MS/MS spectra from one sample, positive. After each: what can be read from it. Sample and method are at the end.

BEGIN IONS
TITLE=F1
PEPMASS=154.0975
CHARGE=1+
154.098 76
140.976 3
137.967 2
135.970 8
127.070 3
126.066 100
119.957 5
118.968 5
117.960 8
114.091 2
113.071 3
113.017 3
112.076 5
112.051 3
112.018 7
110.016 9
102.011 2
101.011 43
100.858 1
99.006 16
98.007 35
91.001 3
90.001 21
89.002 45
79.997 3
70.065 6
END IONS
Likely formula C7H11N3O ([M+H]+, ion C7H12N3O+). Eluted at 6.6 min.

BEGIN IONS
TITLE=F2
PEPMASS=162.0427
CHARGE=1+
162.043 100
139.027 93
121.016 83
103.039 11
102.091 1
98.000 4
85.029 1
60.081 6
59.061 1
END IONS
Probably not a sample metabolite as such: calcium adduct ion, CaC2H10N4O2+. Eluted at 6.6 min.

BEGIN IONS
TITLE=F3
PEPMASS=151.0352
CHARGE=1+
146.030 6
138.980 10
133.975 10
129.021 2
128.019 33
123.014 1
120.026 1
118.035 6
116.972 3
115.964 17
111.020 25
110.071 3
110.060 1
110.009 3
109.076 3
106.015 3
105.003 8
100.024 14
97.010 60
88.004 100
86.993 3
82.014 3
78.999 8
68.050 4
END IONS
Probably not a sample metabolite as such: magnesium adduct ion, MgC5H7N2O2+. A better scan would help confirm this. Eluted at 6.6 min.

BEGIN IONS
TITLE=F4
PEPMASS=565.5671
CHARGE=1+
565.567 6 C36H73N2O2+ precursor
532.498 5
469.177 5
328.341 6
327.337 25 C20H43N2O+
310.310 100 C20H40NO+
309.326 29 C20H41N2+
299.305 25 C18H39N2O+
282.279 91 C18H36NO+
281.294 31 C18H37N2+
133.110 4
86.899 5
END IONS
[M+H]+ of C36H72N2O2; probably N-[2-(hexadecanoylamino)ethyl]octadecanamide, CCCCCCCCCCCCCCCCCC(=O)NCCNC(=O)CCCCCCCCCCCCCCC or a near isomer. Eluted at 6.6 min.
Possible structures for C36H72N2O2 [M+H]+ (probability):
  73% N-[2-(hexadecanoylamino)ethyl]octadecanamide, CCCCCCCCCCCCCCCCCC(=O)NCCNC(=O)CCCCCCCCCCCCCCC
  27% other

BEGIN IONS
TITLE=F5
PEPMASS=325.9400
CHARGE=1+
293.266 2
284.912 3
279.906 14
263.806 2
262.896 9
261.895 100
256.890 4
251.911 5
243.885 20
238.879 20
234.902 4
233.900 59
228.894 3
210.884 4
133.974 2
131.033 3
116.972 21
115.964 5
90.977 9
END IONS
Likely inorganic or metal-containing ion. Eluted at 6.6 min.

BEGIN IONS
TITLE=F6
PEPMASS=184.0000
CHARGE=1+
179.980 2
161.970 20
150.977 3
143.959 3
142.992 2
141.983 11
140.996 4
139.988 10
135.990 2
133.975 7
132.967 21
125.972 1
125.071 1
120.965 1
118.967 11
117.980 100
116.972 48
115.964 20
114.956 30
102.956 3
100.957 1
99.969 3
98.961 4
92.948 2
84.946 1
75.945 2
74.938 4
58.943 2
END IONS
Likely inorganic or metal-containing ion. Eluted at 6.6 min.

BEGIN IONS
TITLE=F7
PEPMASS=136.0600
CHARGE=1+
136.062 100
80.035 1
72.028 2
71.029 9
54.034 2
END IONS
Best ion formula, uncertain: C5H6N5+. Eluted at 6.7 min.

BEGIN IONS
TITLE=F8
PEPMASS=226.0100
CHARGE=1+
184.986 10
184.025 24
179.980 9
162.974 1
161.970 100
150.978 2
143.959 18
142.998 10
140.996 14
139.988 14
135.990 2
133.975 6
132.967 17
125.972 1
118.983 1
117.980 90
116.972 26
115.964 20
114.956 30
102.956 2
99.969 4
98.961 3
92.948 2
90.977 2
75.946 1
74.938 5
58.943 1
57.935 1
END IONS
Likely inorganic or metal-containing ion. Eluted at 6.7 min.

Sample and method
Source given for the study: environmental samples
Instrument: Q Exactive
Preparation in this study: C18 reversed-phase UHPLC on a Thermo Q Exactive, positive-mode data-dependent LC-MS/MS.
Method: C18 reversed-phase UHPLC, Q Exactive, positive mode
Dataset: EMP 500 Metabolomics
